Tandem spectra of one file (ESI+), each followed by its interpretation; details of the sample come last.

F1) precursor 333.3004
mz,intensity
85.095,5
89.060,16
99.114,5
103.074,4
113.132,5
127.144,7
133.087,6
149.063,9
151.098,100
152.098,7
C19H41O4+; most likely C19H40O4 as [M+H]+. No structure assigned. A better scan would help confirm this. RT 6.6 min.
Chance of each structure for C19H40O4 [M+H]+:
2-[2-(2-tridecoxyethoxy)ethoxy]ethanol, CCCCCCCCCCCCCOCCOCCOCCO (0.36)
2-[2-(2-tridecan-6-yloxyethoxy)ethoxy]ethanol, CCCCCCCC(CCCCC)OCCOCCOCCO (0.05)
2-[2-[2-(2-pentyloctoxy)ethoxy]ethoxy]ethanol, CCCCCCC(CCCCC)COCCOCCOCCO (0.04)
2-[2-(2-tridecan-5-yloxyethoxy)ethoxy]ethanol, CCCCCCCCC(CCCC)OCCOCCOCCO (0.04)
other (0.51)
Assigned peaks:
103.074: C5H11O2+
113.132: C8H17+
151.098: C6H15O4+

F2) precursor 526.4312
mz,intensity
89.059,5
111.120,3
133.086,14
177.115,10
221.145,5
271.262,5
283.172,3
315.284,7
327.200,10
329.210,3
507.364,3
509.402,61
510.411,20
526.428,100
C27H60NO8+; most likely C27H56O8 as [M+NH4]+. No structure assigned. Likely class: Organooxygen compounds. RT 6.6 min.
Chance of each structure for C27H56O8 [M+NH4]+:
CCCCCCCCCCCCCOCCOCCOCCOCCOCCOCCOCCO (0.22)
CC(C)CCCCCCCCCCOCCOCCOCCOCCOCCOCCOCCO (0.16)
other (0.62)
Assigned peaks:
271.262: C17H35O2+
327.200: C14H31O8+
509.402: C27H57O8+ loss of NH3
526.428: precursor

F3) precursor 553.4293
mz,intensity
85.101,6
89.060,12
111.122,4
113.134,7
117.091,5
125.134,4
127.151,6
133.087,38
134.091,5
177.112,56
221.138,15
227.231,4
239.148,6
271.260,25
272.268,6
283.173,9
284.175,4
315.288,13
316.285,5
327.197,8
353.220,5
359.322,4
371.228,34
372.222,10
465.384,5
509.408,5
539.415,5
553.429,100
Tentative composition C29H61O9+. A better scan would help confirm this. RT 6.6 min.
Chance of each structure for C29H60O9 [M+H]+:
CCCCCCCCCCCCCOCCOCCOCCOCCOCCOCCOCCOCCO (0.10)
CC(C)CCCCCCCCCCOCCOCCOCCOCCOCCOCCOCCOCCO (0.06)
CCCCCCCCCCCC(C)OCCOCCOCCOCCOCCOCCOCCOCCO (0.03)
other (0.81)
Assigned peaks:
85.101: C6H13+
89.060: C4H9O2+
113.134: C8H17+
117.091: C6H13O2+
125.134: C9H17+
133.087: C6H13O3+
177.112: C8H17O4+
221.138: C10H21O5+
239.148: C10H23O6+
271.260: C17H35O2+
283.173: C12H27O7+
315.288: C19H39O3+
353.220: C16H33O8+
371.228: C16H35O9+
509.408: C27H57O8+ loss of C2H4O
539.415: C28H59O9+ loss of CH2

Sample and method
Species: Homo sapiens
MS platform: maXis
Run details: material: skin swab; clinical group: deceased; treatment: decomposition of donor body outdoors; method: reverse phase C18, positive ESI, maXis II; extract: 80% methanol
Data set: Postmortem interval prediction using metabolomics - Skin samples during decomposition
